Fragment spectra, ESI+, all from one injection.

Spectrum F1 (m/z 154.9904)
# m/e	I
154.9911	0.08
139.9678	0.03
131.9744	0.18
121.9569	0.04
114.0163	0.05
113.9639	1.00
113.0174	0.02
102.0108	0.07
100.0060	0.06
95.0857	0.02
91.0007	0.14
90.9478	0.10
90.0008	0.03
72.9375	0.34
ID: Reads as iron adduct ion (FeC4H7N2O+). Estimated probability 0.86. Elutes at 673 s.

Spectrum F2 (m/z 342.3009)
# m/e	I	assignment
301.1761	0.17
301.1425	0.79
297.2431	0.04	C18H33O3+ (C2H7N lost)
279.2325	1.00	C18H31O2+ (C2H9NO lost)
261.2217	0.07	C18H29O+ (C2H11NO2 lost)
221.1910	0.21
155.1434	0.12	C10H19O+
109.0651	0.16	C7H9O+
95.0859	0.06	C7H11+
81.0702	0.09	C6H9+
74.0968	0.03
71.0861	0.05	C5H11+
69.0702	0.03
57.0705	0.05	C4H9+
ID: Ion formula probably C20H40NO3+. Estimated probability 0.67. Elutes at 678 s.

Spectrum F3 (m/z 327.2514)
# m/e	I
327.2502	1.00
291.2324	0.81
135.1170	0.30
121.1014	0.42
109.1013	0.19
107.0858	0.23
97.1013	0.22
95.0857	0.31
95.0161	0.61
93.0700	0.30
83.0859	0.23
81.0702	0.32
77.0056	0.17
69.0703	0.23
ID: Low-mass fragments fit 135.1170 C10H15+, 121.1014 C9H13+, 109.1013 C8H13+, 107.0858 C8H11+, 97.1013 C7H13+, 95.0857 C7H11+, 93.0700 C7H9+, 83.0859 C6H11+, 81.0702 C6H9+, 69.0703 C5H9+. Elutes at 676 s.

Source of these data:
Mass spectrometer: Q Exactive
Study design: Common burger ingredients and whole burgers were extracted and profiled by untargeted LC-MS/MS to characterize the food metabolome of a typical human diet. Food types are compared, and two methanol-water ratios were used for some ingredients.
This injection: method: reverse phase C18, positive ESI, Q Exactive; extract: methanol-water 4:1; material: Beef
Title: Burger ingredients common human diet
